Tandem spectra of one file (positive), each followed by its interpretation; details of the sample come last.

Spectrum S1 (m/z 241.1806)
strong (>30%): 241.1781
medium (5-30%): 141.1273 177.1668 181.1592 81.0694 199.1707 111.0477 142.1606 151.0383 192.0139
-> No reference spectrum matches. Formula: undetermined. Precursor loses C2H2O to 199.1707, C2H4O2 to 181.1592. RT = 4.9 min

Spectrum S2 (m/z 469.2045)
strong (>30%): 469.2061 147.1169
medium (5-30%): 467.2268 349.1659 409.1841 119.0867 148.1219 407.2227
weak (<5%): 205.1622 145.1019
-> Best ion formula, uncertain: C21H34NaO10+. This scan alone may not settle the call. RT = 4.9 min.
Peak formulas, by exact mass: 119.0867 C9H11+ | 145.1019 C11H13+ | 147.1169 C11H15+ | 349.1659 C19H25O6+ | 409.1841 C19H30NaO8+ | 469.2061 C21H34NaO10+ precursor

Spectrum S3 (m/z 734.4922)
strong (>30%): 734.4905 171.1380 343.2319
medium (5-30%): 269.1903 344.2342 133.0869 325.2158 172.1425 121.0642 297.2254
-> Composition C34H72NO15+; not identified further. Likely class: Fatty Acyls. This scan alone may not settle the call. RT = 5.1 min.
Peak formulas, by exact mass: 133.0869 C6H13O3+ | 171.1380 C10H19O2+ | 269.1903 C19H25O+ | 325.2158 C22H29O2+ | 343.2319 C25H29N+• | 734.4905 C34H72NO15+ precursor

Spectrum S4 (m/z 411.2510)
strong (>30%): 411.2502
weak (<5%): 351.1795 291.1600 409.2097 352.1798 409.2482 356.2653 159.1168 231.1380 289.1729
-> Best ion formula, uncertain: C24H36NaO4+. This scan alone may not settle the call. RT = 5.2 min

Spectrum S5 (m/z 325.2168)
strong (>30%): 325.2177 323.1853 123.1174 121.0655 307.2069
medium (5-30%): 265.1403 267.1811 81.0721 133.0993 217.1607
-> Composition C22H29O2+; not identified further. This scan alone may not settle the call. RT = 5.1 min

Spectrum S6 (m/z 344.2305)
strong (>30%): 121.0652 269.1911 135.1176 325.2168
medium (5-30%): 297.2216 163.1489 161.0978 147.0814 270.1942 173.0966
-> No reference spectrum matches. Formula: undetermined. By mass alone: 163.1489 C12H19+, 135.1176 C10H15+. RT = 5.1 min

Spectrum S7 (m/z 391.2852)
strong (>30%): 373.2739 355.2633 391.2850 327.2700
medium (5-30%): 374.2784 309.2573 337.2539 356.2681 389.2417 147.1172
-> Tentatively 12-Ketolithocholic acid, CC(CCC(=O)O)C1CCC2C3CCC4CC(O)CCC4(C)C3CC(=O)C12C (C24H38O4, [M+H]+). Likely class: Steroids and steroid derivatives. RT = 4.9 min.
Peak formulas, by exact mass: 147.1172 C11H15+ | 309.2573 C23H33+ | 327.2700 C23H35O+ | 337.2539 C24H33O+ | 355.2633 C24H35O2+ | 373.2739 C24H37O3+ | 391.2850 C24H39O4+ precursor
Ranked candidates for C24H38O4 [M+H]+: 12-Ketolithocholic acid, CC(CCC(=O)O)C1CCC2C3CCC4CC(O)CCC4(C)C3CC(=O)C12C 58% | CC(CCC(=O)O)C1CCC2C3CCC4CCCCC4(C)C3C(=O)C(O)C12C 7% | 3beta-Hydroxy-11-oxo-5beta-cholan-24-oic Acid, CC(CCC(=O)O)C1CCC2C3CCC4CC(O)CCC4(C)C3C(=O)CC12C 4% | 3a,7k-chenodeoxy-cholic-acid, CC(CCC(=O)O)C1CCC2C3C(=O)CC4CC(O)CCC4(C)C3CCC12C 4% | 7beta-Hydroxy-12-oxo-5beta-cholan-24-oic Acid, CC(CCC(=O)O)C1CCC2C3C(O)CC4CCCCC4(C)C3CC(=O)C12C 4% | none of these 23%

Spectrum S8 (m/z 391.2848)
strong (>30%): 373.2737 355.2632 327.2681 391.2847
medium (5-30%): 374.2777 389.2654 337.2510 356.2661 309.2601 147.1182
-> Tentatively 12-Ketolithocholic acid, CC(CCC(=O)O)C1CCC2C3CCC4CC(O)CCC4(C)C3CC(=O)C12C (C24H38O4, [M+H]+). Likely class: Steroids and steroid derivatives. RT = 4.9 min.
Peak formulas, by exact mass: 147.1182 C11H15+ | 309.2601 C23H33+ | 327.2681 C23H35O+ | 355.2632 C24H35O2+ | 373.2737 C24H37O3+ | 391.2847 C24H39O4+ precursor
Ranked candidates for C24H38O4 [M+H]+: 12-Ketolithocholic acid, CC(CCC(=O)O)C1CCC2C3CCC4CC(O)CCC4(C)C3CC(=O)C12C 59% | CC(CCC(=O)O)C1CCC2C3CCC4CCCCC4(C)C3C(=O)C(O)C12C 7% | 3beta-Hydroxy-11-oxo-5beta-cholan-24-oic Acid, CC(CCC(=O)O)C1CCC2C3CCC4CC(O)CCC4(C)C3C(=O)CC12C 4% | 3a,7k-chenodeoxy-cholic-acid, CC(CCC(=O)O)C1CCC2C3C(=O)CC4CC(O)CCC4(C)C3CCC12C 4% | 7beta-Hydroxy-12-oxo-5beta-cholan-24-oic Acid, CC(CCC(=O)O)C1CCC2C3C(O)CC4CCCCC4(C)C3CC(=O)C12C 4% | none of these 22%

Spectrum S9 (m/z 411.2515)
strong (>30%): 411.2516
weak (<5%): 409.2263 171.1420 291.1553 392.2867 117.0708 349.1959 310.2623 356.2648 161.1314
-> Best ion formula, uncertain: C24H36NaO4+. This scan alone may not settle the call. RT = 5.2 min

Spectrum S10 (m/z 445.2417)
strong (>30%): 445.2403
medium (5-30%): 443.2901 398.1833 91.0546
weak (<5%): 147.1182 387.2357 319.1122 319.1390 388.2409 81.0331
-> Best ion formula, uncertain: C20H38NaO9+. This scan alone may not settle the call. RT = 5.0 min

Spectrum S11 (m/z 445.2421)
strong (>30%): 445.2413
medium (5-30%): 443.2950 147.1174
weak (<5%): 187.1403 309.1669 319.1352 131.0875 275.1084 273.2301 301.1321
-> Best ion formula, uncertain: C20H38NaO9+. This scan alone may not settle the call. RT = 5.0 min

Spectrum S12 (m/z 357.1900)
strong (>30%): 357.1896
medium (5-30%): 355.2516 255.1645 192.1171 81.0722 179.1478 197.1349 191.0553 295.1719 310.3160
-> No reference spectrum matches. Formula: undetermined. RT = 4.9 min

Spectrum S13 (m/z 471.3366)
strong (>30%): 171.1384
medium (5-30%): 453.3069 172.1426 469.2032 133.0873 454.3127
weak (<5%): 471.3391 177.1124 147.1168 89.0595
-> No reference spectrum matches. Formula candidates: C24H47N4O3S+, score 0.20. By mass alone: 133.0873 C6H13O3+. RT = 5.0 min

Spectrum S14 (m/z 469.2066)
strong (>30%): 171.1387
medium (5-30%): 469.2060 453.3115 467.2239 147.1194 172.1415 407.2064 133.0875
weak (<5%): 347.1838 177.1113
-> Best ion formula, uncertain: C21H34NaO10+. This scan alone may not settle the call. RT = 5.0 min.
Peak formulas, by exact mass: 171.1387 C10H19O2+ | 407.2064 C20H32NaO7+ | 469.2060 C21H34NaO10+ precursor

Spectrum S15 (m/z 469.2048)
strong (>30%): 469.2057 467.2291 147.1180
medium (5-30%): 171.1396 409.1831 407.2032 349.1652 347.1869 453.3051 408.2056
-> Best ion formula, uncertain: C21H34NaO10+. This scan alone may not settle the call. RT = 4.9 min.
Peak formulas, by exact mass: 147.1180 C11H15+ | 171.1396 C10H19O2+ | 347.1869 C20H27O5+ | 407.2032 C20H32NaO7+ | 409.1831 C19H30NaO8+ | 469.2057 C21H34NaO10+ precursor

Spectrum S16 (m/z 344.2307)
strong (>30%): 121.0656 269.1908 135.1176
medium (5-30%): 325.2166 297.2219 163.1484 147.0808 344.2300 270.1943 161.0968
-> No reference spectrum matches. Formula: undetermined. By mass alone: 163.1484 C12H19+, 135.1176 C10H15+, 121.0656 C8H9O+. RT = 5.0 min

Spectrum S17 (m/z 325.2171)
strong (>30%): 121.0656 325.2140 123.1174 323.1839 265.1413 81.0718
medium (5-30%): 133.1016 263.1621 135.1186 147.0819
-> Best ion formula, uncertain: C22H29O2+. RT = 5.0 min

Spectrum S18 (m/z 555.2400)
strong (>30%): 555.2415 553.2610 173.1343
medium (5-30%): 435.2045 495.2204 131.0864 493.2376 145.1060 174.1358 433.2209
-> Best ion formula, uncertain: C25H40NaO12+. This ion alone may not settle the call. RT = 5.2 min

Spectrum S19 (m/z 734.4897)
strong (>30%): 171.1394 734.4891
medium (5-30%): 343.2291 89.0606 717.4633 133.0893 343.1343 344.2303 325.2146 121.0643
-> Tentatively CCCCCCCC(=O)OCCOCCOCCOCCOCCOCCOCCOCCOCCOCCOCCOCCOCCO (C34H68O15, [M+NH4]+). This scan alone may not settle the call. RT = 5.1 min.
Peak formulas, by exact mass: 89.0606 C4H9O2+ | 121.0643 C8H9O+ | 171.1394 C10H19O2+ | 343.2291 C22H31O3+ | 717.4633 C34H69O15+ | 734.4891 C34H72NO15+ precursor
Ranked candidates for C34H68O15 [M+NH4]+: CCCCCCCC(=O)OCCOCCOCCOCCOCCOCCOCCOCCOCCOCCOCCOCCOCCO 67% | CCCCC(CC)C(=O)OCCOCCOCCOCCOCCOCCOCCOCCOCCOCCOCCOCCOCCO 3% | none of these 30%

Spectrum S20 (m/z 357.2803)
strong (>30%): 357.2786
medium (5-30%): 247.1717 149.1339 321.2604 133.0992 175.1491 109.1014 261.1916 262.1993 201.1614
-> Best ion formula, uncertain: C24H37O2+. RT = 5.1 min

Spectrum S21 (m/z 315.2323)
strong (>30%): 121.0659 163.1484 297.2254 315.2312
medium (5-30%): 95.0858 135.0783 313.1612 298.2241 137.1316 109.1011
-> Likely formula C21H30O2 ([M+H]+, ion C21H31O2+). This scan alone may not settle the call. RT = 4.9 min.
Peak formulas, by exact mass: 95.0858 C7H11+ | 109.1011 C8H13+ | 121.0659 C8H9O+ | 163.1484 C12H19+ | 315.2312 C21H31O2+ precursor
Ranked candidates for C21H30O2 [M+H]+: CCC1(O)CCC2C3CCC4=CC(=O)C=CC4(C)C3CCC21C 12% | 17beta-Hydroxy-7alpha,17-dimethylandrosta-1,4-dien-3-one, CC1CC2=CC(=O)C=CC2(C)C2CCC3(C)C(CCC3(C)O)C12 8% | none of these 80%

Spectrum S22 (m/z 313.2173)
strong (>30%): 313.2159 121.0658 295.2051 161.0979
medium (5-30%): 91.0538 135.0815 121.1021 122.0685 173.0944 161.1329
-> Likely formula C21H28O2 ([M+H]+, ion C21H29O2+). RT = 5.2 min.
Peak formulas, by exact mass: 91.0538 C7H7+ | 121.0658 C8H9O+ | 121.1021 C9H13+ | 135.0815 C9H11O+ | 161.1329 C12H17+ | 295.2051 C21H27O+ | 313.2159 C21H29O2+ precursor
Ranked candidates for C21H28O2 [M+H]+: Delta(1)-progesterone, CC(=O)C1CCC2C3CCC4=CC(=O)C=CC4(C)C3CCC12C 48% | CCCC12CCC3C(CCC4=CC(=O)C=CC43C)C1CCC2=O 5% | 18-hydroxypregna-1,4,20-trien-3-one, C=CC1CCC2C3CCC4=CC(=O)C=CC4(C)C3CCC12CO 5% | none of these 42%

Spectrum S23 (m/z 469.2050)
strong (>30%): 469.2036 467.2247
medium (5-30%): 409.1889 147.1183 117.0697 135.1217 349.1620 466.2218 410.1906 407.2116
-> Best ion formula, uncertain: C21H34NaO10+. This scan alone may not settle the call. RT = 4.9 min

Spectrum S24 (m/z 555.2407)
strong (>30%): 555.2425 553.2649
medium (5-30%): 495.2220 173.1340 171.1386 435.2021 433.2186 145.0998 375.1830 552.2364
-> Best ion formula, uncertain: C25H40NaO12+. This ion alone may not settle the call. RT = 5.1 min.
Peak formulas, by exact mass: 171.1386 C10H19O2+ | 173.1340 C13H17+ | 495.2220 C23H36NaO10+ | 555.2425 C25H40NaO12+ precursor

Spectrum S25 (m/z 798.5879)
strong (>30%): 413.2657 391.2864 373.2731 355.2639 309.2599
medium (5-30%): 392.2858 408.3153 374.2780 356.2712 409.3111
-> Best ion formula, uncertain: C48H80NO8+. This ion alone may not settle the call. RT = 5.1 min.
Peak formulas, by exact mass: 309.2599 C23H33+ | 355.2639 C24H35O2+ | 356.2712 C24H36O2+• | 373.2731 C24H37O3+ | 391.2864 C24H39O4+ | 409.3111 C28H41O2+

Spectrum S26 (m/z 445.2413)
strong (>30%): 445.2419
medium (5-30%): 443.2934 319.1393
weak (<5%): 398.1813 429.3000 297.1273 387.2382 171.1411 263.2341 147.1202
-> Best ion formula, uncertain: C20H38NaO9+. This scan alone may not settle the call. RT = 5.0 min

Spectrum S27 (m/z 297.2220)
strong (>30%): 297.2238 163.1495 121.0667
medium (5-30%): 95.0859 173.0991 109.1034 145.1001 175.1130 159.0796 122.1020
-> Best ion formula, uncertain: C21H29O+. RT = 5.1 min.
Peak formulas, by exact mass: 95.0859 C7H11+ | 163.1495 C12H19+ | 175.1130 C12H15O+ | 297.2238 C21H29O+ precursor
Ranked candidates: CCC1(O)CCC2C3CCC4=CC(=O)C=CC4(C)C3CCC21C as [M+H-H2O]+ 15% | CCC1CCC2C3C=CC4=CC(=O)C=CC4(C)C3CCC12C as [M+H]+ 8% | CC12C=CC(=O)C=C1C=CC1C2CCC2(C)C1CCC2(C)C as [M+H]+ 7% | CCC1=CC2(C)CCC3C(CCC4=CC(=O)C=CC43C)C2C1 as [M+H]+ 6% | Carijodienone, C=CC1CCC2C3CCC4(C=CC(=O)C=C4C)C3CCC12C as [M+H]+ 3% | none of these 61%

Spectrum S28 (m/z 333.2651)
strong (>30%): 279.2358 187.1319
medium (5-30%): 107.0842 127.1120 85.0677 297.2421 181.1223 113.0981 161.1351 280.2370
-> Composition C18H37O5+; not identified further. This scan alone may not settle the call. RT = 4.9 min

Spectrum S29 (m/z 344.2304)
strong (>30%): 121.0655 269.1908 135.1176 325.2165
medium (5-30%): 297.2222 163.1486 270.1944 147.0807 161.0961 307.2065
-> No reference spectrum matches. Formula: undetermined. By mass alone: 163.1486 C12H19+, 135.1176 C10H15+. RT = 5.1 min

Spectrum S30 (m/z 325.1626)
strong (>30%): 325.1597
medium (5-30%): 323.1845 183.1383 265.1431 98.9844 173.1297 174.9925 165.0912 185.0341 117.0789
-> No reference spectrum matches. Formula: undetermined. Precursor loses C2H4O2 to 265.1431. RT = 5.0 min

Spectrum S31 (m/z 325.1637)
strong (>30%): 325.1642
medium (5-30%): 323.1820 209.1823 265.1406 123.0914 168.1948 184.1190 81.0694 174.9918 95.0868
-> Best ion formula, uncertain: C15H26NaO6+. This scan alone may not settle the call. RT = 5.0 min

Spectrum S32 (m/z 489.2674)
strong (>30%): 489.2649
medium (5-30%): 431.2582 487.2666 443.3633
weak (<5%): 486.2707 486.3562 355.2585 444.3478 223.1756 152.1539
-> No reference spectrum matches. Formula: undetermined. RT = 5.0 min

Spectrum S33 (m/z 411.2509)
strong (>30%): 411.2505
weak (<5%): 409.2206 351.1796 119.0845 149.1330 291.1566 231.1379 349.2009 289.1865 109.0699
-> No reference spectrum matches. Formula: undetermined. By mass alone: 149.1330 C11H17+. RT = 5.2 min

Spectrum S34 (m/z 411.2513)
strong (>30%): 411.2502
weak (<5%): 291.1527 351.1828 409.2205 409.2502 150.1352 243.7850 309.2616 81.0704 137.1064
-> Best ion formula, uncertain: C24H36NaO4+. This scan alone may not settle the call. RT = 5.2 min

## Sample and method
Source: Homo sapiens
Acquired on: maXis
Study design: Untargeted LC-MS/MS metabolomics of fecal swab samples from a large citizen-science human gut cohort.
Run details: clinical group: healthy; material: feces; extract: 90% ethanol, resuspended in 50% methanol
Data set: AmericanGut3K dataset
Repository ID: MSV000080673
